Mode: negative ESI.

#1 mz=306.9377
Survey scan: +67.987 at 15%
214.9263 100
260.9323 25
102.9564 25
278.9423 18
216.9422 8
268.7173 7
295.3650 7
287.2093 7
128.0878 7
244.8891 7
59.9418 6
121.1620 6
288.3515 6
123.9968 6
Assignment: Reads as inorganic or metal-containing ion. Estimated probability 0.80. Elutes at 783 s. Energy setting: 35.

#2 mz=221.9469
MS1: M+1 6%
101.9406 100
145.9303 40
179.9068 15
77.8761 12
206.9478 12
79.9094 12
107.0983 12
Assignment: Reads as inorganic or metal-containing ion. Estimated probability 0.80. Elutes at 783 s. Energy setting: 35.

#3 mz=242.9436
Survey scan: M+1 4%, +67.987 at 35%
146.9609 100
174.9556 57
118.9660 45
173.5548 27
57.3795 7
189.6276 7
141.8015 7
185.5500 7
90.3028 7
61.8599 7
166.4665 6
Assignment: Reads as inorganic or metal-containing ion. This scan alone may not settle the call. Estimated probability 0.78. Elutes at 783 s. Energy setting: 35.

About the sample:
Organism: Vibrio cholerae
Instrument: Thermo Fusion Orbitrap
Study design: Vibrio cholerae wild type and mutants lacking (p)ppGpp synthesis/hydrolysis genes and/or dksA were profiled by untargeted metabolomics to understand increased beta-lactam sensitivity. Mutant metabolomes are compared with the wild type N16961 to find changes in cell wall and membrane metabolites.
Run details: strain: N16961 background; material: bacterial cells; method: rp neg; factor: mutanat; sample source: Bacterial origin
Dataset: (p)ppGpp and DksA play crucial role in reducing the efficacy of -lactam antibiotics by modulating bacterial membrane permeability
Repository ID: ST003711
